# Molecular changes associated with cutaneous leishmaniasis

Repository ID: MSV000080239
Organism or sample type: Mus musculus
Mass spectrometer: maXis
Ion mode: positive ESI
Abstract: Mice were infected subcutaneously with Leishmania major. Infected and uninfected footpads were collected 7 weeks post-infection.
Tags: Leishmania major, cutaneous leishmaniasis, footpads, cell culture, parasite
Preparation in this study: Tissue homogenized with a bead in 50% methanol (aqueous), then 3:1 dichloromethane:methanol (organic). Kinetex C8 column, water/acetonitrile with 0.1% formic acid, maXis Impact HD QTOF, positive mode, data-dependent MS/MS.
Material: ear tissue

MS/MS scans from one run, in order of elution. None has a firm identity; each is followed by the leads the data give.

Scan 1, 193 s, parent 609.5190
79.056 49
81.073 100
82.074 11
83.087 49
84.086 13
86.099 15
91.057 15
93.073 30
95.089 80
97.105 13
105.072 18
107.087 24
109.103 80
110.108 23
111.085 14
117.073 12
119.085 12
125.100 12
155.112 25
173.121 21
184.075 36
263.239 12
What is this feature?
Fragments with one fitting formula: 107.087 C8H11+, 79.056 C6H7+. Formula: undetermined. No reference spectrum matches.

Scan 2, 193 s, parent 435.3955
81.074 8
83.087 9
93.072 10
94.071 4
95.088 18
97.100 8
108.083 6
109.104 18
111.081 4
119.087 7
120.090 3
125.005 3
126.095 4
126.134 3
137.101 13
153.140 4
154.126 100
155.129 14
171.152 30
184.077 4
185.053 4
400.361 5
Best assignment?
Main product ions: 119.087 C9H11+, 97.100 C7H13+. Ion formula probably C27H51N2O2+. Some main peaks are unassigned, so the spectrum may be mixed.

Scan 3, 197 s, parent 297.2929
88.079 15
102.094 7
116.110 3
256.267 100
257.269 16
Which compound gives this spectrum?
Ion formula probably C18H37N2O+. This scan alone may not settle the call. Some main peaks are unassigned, so the spectrum may be mixed.

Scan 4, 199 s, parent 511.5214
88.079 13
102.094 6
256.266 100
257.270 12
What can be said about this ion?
Ion formula probably C32H67N2O2+. This scan alone may not settle the call. Estimated probability 0.79.

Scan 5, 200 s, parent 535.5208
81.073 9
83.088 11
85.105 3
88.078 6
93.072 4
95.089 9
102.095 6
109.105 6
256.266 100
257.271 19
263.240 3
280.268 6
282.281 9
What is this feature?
Candidate ion formulas, none certain: C34H67N2O2+ 0.21. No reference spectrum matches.

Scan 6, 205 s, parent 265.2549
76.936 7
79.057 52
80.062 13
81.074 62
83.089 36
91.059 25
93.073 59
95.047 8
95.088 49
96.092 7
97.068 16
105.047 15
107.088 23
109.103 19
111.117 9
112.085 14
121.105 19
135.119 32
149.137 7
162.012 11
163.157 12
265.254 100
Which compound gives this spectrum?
Composition C18H33O+; not identified further. Some main peaks are unassigned, so the spectrum may be mixed.

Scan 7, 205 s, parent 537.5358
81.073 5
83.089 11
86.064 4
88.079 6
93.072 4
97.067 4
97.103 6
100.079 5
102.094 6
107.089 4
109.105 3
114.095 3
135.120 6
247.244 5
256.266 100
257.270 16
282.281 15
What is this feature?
Candidate ion formulas, none certain: C34H69N2O2+ 0.27. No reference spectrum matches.

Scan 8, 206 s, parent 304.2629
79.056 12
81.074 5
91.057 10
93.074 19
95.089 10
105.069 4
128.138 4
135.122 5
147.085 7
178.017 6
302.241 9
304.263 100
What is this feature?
Ion formula probably C20H34NO+.

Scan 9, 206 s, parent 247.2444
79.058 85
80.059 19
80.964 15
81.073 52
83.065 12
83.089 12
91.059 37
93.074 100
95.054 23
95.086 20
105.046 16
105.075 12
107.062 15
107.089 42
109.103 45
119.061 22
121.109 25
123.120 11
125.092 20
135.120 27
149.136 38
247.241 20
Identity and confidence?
Ion formula probably C18H31+. This scan alone may not settle the call. Some main peaks are unassigned, so the spectrum may be mixed.

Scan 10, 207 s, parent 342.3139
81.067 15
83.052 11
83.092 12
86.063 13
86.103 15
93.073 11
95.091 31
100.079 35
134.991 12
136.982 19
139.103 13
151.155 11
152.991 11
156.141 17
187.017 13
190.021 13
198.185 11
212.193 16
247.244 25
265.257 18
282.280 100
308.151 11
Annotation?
Formula: undetermined. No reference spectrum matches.

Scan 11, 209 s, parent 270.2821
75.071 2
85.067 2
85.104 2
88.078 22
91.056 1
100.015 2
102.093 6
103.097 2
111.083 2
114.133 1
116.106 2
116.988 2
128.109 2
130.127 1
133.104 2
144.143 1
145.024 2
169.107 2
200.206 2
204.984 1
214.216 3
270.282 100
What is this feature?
Ion formula probably C17H36NO+. Possibly formed in the source.

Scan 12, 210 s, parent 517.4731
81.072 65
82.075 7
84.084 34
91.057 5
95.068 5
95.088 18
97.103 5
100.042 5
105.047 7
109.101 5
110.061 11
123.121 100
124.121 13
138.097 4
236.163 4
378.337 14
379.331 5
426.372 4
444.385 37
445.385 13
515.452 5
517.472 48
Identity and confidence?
Ion formula probably C33H61N2O2+. Some main peaks are unassigned, so the spectrum may be mixed.

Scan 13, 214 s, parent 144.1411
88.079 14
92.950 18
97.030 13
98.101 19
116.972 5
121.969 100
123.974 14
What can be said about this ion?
Likely inorganic or metal-containing ion. This scan alone may not settle the call. Estimated probability 0.73.

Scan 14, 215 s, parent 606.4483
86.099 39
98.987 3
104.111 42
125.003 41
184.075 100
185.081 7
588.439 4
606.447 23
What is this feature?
Probably LPC 24:1, C32H64NO7P, as [M+H]+. Estimated probability 0.75.

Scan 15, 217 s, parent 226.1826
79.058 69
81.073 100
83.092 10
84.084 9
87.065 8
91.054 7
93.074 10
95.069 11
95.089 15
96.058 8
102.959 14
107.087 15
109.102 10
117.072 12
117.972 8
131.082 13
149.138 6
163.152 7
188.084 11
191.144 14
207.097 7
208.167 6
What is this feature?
Neutral losses: H2O + NH3 to 191.144. Composition C13H24NO2+; not identified further. This scan alone may not settle the call. Some main peaks are unassigned, so the spectrum may be mixed.

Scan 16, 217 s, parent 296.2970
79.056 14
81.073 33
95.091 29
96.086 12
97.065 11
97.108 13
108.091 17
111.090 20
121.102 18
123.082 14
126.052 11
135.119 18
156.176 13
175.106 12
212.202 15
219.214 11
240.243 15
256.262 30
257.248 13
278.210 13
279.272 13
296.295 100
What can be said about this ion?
Neutral losses: NH3 to 279.272. Ion formula probably C19H38NO+. This scan alone may not settle the call.

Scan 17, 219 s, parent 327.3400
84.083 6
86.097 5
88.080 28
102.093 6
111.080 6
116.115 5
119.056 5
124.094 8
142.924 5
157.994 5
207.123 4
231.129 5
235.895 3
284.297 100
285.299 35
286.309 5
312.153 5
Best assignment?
Ion formula probably C20H43N2O+. This scan alone may not settle the call. Estimated probability 0.72.

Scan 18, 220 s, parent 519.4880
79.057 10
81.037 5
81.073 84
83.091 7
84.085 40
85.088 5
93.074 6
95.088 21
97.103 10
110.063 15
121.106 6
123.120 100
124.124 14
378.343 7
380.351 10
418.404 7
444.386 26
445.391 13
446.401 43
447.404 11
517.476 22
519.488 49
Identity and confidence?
Assigned ions: 446.401 C29H52NO2+, 418.404 C28H52NO+, 380.351 C24H46NO2+. Ion formula probably C33H63N2O2+. Some main peaks are unassigned, so the spectrum may be mixed.

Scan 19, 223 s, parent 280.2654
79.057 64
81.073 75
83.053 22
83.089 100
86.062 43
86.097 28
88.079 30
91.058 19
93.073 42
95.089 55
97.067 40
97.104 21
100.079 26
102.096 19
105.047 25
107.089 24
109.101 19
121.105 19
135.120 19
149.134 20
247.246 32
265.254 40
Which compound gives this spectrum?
Ion formula probably C18H34NO+. This scan alone may not settle the call. Some main peaks are unassigned, so the spectrum may be mixed.

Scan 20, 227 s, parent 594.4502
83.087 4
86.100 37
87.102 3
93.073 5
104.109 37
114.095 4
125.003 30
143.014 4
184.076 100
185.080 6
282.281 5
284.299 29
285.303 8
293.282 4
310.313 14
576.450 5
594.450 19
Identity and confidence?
Fragment formulas: 310.313 C20H40NO+, 282.281 C18H36NO+, 184.076 C12H10NO+. Probably LPC 23:0 or its isomer PC O-23:0, C31H64NO7P, as [M+H]+. Estimated probability 0.78.

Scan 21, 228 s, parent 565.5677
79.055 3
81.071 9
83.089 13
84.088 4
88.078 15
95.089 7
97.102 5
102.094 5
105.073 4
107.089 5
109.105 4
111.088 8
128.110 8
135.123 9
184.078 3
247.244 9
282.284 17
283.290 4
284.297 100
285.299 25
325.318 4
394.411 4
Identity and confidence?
Composition C36H73N2O2+; not identified further. This scan alone may not settle the call. Estimated probability 0.95.
Possible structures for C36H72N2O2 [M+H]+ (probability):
  CCCCCCCCCCCCCCCCCC(=O)NC(C)NC(=O)CCCCCCCCCCCCCCC (in silico), p=0.12
  other, p=0.88

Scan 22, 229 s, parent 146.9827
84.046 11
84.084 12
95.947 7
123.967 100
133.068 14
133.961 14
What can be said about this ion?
Likely inorganic or metal-containing ion. This scan alone may not settle the call. Estimated probability 0.74.
